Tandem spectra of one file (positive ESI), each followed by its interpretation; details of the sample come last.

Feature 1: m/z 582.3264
84.0446:2 84.0813:13[C5H10N+] 129.0667:2 129.1031:100[C6H13N2O+] 215.1412:25[C13H17N3+•] 240.1366:7 343.2373:4 351.1696:5 368.1957:3 582.3298:13[C26H44N7O8+ (precursor)]
What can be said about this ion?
Ion C26H44N7O8+, likely [M+H]+ of C26H43N7O8; structure open. This scan alone may not settle the call. Confidence 0.87. Retention 122 s.
Chance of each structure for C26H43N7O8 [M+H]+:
  CC(C)C(NC(=O)C1CCCN1C(=O)C(CCCCN)NC(=O)C(CCC(N)=O)NC(=O)C1CCC(=O)N1)C(=O)O (in silico): 0.17
  other: 0.83

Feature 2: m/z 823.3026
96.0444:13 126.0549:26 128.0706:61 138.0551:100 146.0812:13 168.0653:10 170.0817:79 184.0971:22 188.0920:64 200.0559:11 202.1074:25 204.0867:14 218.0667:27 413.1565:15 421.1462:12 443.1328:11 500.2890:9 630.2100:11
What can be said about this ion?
By mass alone: 170.0817 C8H12NO3+, 168.0653 C8H10NO3+, 146.0812 C6H12NO3+, 138.0551 C7H8NO2+, 128.0706 C6H10NO2+, 126.0549 C6H8NO2+, 96.0444 C5H6NO+. Retention 137 s.

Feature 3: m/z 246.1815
70.0650:16[C4H8N+] 72.0807:100[C4H10N+] 84.0443:15[C4H6NO+] 84.0808:10[C5H10N+] 86.0890:6 98.0599:9[C5H8NO+] 100.0757:91[C5H10NO+] 114.0550:10[C5H8NO2+] 120.0811:9[C8H10N+] 121.0844:6 127.0868:9[C6H11N2O+] 144.8565:6 155.1180:45[C8H15N2O+] 246.1796:6[C11H24N3O3+ (precursor)]
What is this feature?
Ion C11H24N3O3+, likely [M+H]+ of C11H23N3O3; structure open. Confidence 0.81. Retention 107 s.

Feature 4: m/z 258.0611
56.0494:5[C3H6N+] 58.0651:6[C3H8N+] 68.0494:21[C4H6N+] 70.0652:6[C4H8N+] 72.0806:21 84.0443:64[C4H6NO+] 84.0807:25 86.0968:6 96.0444:13[C5H6NO+] 98.0599:5[C5H8NO+] 100.0755:100 111.0075:4[C5H3O3+] 114.0549:87[C5H8NO2+] 114.0913:19 128.0709:18[C6H10NO2+] 129.1025:5 130.0506:4[C5H8NO3+] 142.0499:49[C6H8NO3+]
Which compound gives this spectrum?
Tentative composition C10H12NO7+. Confidence 0.54. Retention 76 s.

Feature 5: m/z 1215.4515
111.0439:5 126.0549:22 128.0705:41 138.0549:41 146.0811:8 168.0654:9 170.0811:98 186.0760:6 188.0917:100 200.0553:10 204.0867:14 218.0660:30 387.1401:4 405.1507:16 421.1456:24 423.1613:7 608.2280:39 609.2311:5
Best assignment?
By mass alone: 170.0811 C8H12NO3+, 168.0654 C8H10NO3+, 146.0811 C6H12NO3+, 138.0549 C7H8NO2+, 128.0705 C6H10NO2+, 126.0549 C6H8NO2+. Retention 121 s.

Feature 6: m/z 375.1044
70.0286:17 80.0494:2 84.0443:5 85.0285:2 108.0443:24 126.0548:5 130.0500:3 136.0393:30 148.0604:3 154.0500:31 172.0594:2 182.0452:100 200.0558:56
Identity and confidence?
Ranked ion formulas (unconfirmed): C14H19N2O10+ (94% of fragment height); C15H23N2O5S2+ (94% of fragment height). The first would be C14H18N2O10 as [M+H]+. Assuming C14H19N2O10+: peaks explained: 200.0558 C8H10NO5+, 182.0452 C8H8NO4+, 154.0500 C7H8NO3+, 136.0393 C7H6NO2+, 126.0548 C6H8NO2+, 108.0443 C6H6NO+, 84.0443 C4H6NO+, 70.0286 C3H4NO+. Retention 101 s.

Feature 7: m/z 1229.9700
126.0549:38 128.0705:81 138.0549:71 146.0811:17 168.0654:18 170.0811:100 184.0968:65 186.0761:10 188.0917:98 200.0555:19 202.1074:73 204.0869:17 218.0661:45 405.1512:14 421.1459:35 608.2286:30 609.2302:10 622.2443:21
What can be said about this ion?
By mass alone: 170.0811 C8H12NO3+, 168.0654 C8H10NO3+, 146.0811 C6H12NO3+, 138.0549 C7H8NO2+, 128.0705 C6H10NO2+, 126.0549 C6H8NO2+. Retention 148 s.

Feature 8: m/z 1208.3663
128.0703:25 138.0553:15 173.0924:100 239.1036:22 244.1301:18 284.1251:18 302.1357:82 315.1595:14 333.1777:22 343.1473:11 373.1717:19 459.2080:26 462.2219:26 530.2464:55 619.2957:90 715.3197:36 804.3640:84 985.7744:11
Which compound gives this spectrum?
By mass alone: 173.0924 C7H13N2O3+, 138.0553 C7H8NO2+, 128.0703 C6H10NO2+. Retention 99 s.

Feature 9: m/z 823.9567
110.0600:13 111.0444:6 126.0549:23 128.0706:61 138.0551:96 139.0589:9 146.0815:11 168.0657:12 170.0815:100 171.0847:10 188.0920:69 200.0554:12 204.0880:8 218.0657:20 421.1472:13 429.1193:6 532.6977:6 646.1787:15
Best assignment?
By mass alone: 170.0815 C8H12NO3+, 168.0657 C8H10NO3+, 146.0815 C6H12NO3+, 138.0551 C7H8NO2+, 128.0706 C6H10NO2+, 126.0549 C6H8NO2+, 111.0444 C6H7O2+, 110.0600 C6H8NO+. Retention 119 s.

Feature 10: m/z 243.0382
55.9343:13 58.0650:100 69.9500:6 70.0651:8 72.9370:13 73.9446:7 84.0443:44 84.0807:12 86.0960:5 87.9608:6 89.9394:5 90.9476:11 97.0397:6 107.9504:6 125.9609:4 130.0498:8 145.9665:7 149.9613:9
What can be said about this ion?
By mass alone: 130.0498 C5H8NO3+, 97.0397 C4H5N2O+, 84.0443 C4H6NO+, 58.0650 C3H8N+. Often a marker: 84.0443 (glutamate or glutamine fragment); isomers are possible. Ranked ion formulas (unconfirmed): C5H12N2O7P+ (51% of fragment height). Retention 86 s.

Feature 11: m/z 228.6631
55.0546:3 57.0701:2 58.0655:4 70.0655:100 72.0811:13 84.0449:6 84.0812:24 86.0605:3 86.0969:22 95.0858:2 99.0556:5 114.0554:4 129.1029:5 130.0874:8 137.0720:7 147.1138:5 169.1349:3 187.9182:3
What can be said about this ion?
No annotation. Retention 118 s.

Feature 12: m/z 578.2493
86.0968:7[C5H12N+] 101.0233:4[C4H5O3+] 164.0355:7 171.0778:10 182.0462:36 183.1507:100 199.0737:5 201.1916:3 211.1460:33 233.2024:3 246.0459:12 263.0722:34[C5H15N2O10+] 298.1786:4 316.1900:69[C19H26NO3+] 331.1337:3 409.2141:3 445.2155:9 473.2084:9
Which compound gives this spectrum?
Ion C23H40N5O10S+, likely [M+H]+ of C23H39N5O10S; structure open. Confidence 0.99. Retention 126 s.
Chance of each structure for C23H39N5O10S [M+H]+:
  CCC(C)C(NC(=O)C1CCCN1C(=O)C(CCS(C)=O)NC(=O)C(N)CC(=O)O)C(=O)NC(CO)C(=O)O (in silico): 0.17
  CC(C)CC(NC(=O)C1CCCN1C(=O)C(CCS(C)=O)NC(=O)C(N)CC(=O)O)C(=O)NC(CO)C(=O)O (in silico): 0.03
  other: 0.80

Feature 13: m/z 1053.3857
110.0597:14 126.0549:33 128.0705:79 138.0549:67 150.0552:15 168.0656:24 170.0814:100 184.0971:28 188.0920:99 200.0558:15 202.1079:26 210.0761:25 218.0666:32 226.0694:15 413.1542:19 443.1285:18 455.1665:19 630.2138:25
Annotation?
By mass alone: 170.0814 C8H12NO3+, 168.0656 C8H10NO3+, 138.0549 C7H8NO2+, 128.0705 C6H10NO2+, 126.0549 C6H8NO2+, 110.0597 C6H8NO+. Retention 164 s.

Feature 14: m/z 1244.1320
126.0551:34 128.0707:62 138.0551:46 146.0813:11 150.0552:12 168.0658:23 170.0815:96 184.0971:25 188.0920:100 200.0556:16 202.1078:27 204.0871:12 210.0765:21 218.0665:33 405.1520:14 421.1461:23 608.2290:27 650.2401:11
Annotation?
By mass alone: 170.0815 C8H12NO3+, 168.0658 C8H10NO3+, 146.0813 C6H12NO3+, 138.0551 C7H8NO2+, 128.0707 C6H10NO2+, 126.0551 C6H8NO2+. Retention 151 s.

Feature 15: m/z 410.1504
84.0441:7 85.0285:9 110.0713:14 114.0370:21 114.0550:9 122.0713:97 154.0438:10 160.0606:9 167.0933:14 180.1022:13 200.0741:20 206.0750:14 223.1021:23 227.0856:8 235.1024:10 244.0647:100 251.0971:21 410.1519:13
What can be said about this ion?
By mass alone: 122.0713 C6H8N3+, 114.0550 C5H8NO2+, 110.0713 C5H8N3+, 85.0285 C4H5O2+, 84.0441 C4H6NO+. Ranked ion formulas (unconfirmed): C17H24N5O5S+ (96% of fragment height). Retention 137 s.

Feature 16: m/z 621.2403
84.0443:32[C4H6NO+] 86.0963:33[C5H12N+] 102.0549:25[C4H8NO2+ (*CCC(N)C(=O)O)] 130.0498:18[C5H8NO3+ (*C(=O)CCC(N)C(=O)O)] 136.0758:55[C8H10NO+ tyrosine immonium] 138.0554:15[C7H8NO2+] 148.0606:37[C5H10NO4+] 165.0550:67[C9H9O3+ (*C(Cc1ccc(O)cc1)C(=O)O)] 182.0816:100[C9H12NO3+ (*NC(Cc1ccc(O)cc1)C(=O)O)] 197.1287:27[C10H17N2O2+] 198.1319:19 231.0991:17[C12H13N3O2+•] 241.0824:22[C10H13N2O5+] 242.0840:14[C17H10N2+•] 259.0931:35[C10H15N2O6+] 260.0962:26 311.1250:88[C17H17N3O3+•] 327.1756:20[C12H27N2O8+]
Best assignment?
[2M+H]+ of C14H18N2O6, probably Glutamyltyrosine, NC(CCC(=O)NC(Cc1ccc(O)cc1)C(=O)O)C(=O)O. Another ion of the same compound would help confirm this. Confidence 0.76. Retention 108 s.

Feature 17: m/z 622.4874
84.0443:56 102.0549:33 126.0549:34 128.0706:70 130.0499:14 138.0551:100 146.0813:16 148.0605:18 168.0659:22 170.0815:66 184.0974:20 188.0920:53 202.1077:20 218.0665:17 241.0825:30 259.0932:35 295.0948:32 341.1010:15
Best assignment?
By mass alone: 170.0815 C8H12NO3+, 168.0659 C8H10NO3+, 148.0605 C5H10NO4+, 146.0813 C6H12NO3+, 138.0551 C7H8NO2+, 130.0499 C5H8NO3+, 128.0706 C6H10NO2+, 126.0549 C6H8NO2+, 102.0549 C4H8NO2+, 84.0443 C4H6NO+. Often a marker: 84.0443 (glutamate or glutamine fragment); isomers are possible. Retention 145 s.

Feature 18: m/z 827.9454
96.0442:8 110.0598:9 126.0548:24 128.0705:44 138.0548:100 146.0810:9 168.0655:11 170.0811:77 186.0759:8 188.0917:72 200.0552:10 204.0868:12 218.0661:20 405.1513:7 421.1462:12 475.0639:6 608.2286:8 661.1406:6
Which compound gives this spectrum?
By mass alone: 170.0811 C8H12NO3+, 168.0655 C8H10NO3+, 146.0810 C6H12NO3+, 138.0548 C7H8NO2+, 128.0705 C6H10NO2+, 126.0548 C6H8NO2+, 110.0598 C6H8NO+, 96.0442 C5H6NO+. Retention 112 s.

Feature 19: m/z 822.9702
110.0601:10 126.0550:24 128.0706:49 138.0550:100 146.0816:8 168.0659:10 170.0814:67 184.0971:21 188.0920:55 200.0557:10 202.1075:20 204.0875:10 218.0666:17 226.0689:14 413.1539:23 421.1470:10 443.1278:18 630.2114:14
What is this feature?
By mass alone: 170.0814 C8H12NO3+, 168.0659 C8H10NO3+, 146.0816 C6H12NO3+, 138.0550 C7H8NO2+, 128.0706 C6H10NO2+, 126.0550 C6H8NO2+, 110.0601 C6H8NO+. Retention 136 s.

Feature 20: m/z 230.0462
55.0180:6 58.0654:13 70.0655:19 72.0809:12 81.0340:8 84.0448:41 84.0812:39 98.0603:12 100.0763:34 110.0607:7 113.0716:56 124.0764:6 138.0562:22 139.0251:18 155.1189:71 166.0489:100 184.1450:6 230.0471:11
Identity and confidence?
Ion formula C7H13NNaO4S+; adduct and structure open. Another ion of the same compound would help confirm this. Retention 78 s.

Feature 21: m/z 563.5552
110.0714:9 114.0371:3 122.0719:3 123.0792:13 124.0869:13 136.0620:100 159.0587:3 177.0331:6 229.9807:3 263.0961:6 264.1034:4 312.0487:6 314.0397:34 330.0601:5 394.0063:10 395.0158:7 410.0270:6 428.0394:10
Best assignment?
By mass alone: 124.0869 C6H10N3+, 110.0714 C5H8N3+. Retention 79 s.

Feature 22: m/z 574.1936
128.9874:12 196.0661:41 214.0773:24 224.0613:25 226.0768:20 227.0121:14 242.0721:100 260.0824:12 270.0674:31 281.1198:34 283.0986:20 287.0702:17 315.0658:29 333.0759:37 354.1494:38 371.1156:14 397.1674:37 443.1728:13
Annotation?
Unknown. Retention 158 s.

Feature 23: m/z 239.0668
55.9343:35 57.0335:7[C3H5O+] 70.0286:100[C3H4NO+] 81.0699:5[C6H9+] 85.0283:38[C4H5O2+] 89.0594:4 94.0286:11[C5H4NO+] 96.0442:4[C5H6NO+] 108.0442:18[C6H6NO+] 127.0501:28[C5H7N2O2+] 136.0389:5[C7H6NO2+] 137.0349:6[C6H5N2O2+] 142.0501:7[C6H8NO3+] 154.0495:5[C7H8NO3+] 171.9222:22 185.9013:5 187.9170:6 233.9246:4
What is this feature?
Tentative composition C10H11N2O5+. Confidence 0.68. Retention 83 s.
Chance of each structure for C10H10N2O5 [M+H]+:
  4-methoxy-1-(3-methoxy-5-oxo-2H-furan-2-yl)pyrimidin-2-one, COC1=CC(=O)OC1n1ccc(OC)nc1=O: 0.15
  Cc1cn(C2C=CC(C(=O)O)O2)c(=O)[nH]c1=O: 0.06
  Cc1cn(C2CC=C(C(=O)O)O2)c(=O)[nH]c1=O: 0.05
  other: 0.74

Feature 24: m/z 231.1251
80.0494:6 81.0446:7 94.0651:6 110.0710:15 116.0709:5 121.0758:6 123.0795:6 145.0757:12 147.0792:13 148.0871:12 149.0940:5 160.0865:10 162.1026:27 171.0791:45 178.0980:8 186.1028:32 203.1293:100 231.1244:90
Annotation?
Precursor loses CO to 203.1293, CH3NO to 186.1028. By mass alone: 162.1026 C9H12N3+, 160.0865 C9H10N3+, 145.0757 C9H9N2+, 121.0758 C7H9N2+, 110.0710 C5H8N3+, 94.0651 C6H8N+, 81.0446 C4H5N2+, 80.0494 C5H6N+. Ranked ion formulas (unconfirmed): C12H15N4O+ (97% of fragment height). Retention 135 s.

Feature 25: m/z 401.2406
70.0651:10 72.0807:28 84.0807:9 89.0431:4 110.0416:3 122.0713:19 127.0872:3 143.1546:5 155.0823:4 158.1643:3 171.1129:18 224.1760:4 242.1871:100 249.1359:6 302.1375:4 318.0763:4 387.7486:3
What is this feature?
By mass alone: 171.1129 C8H15N2O2+, 143.1546 C8H19N2+, 122.0713 C6H8N3+, 84.0807 C5H10N+, 72.0807 C4H10N+, 70.0651 C4H8N+. Ranked ion formulas (unconfirmed): C18H33N4O6+ (75% of fragment height). Retention 101 s.

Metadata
Organism: Escherichia coli
Acquired on: Orbitrap ID-X
Preparation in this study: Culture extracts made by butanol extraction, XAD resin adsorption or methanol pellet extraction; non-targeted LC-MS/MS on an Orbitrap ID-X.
Sample: medium: M20; method: Orbitrap ID-X LC-MS/MS; extract: methanol pellet extraction
Project: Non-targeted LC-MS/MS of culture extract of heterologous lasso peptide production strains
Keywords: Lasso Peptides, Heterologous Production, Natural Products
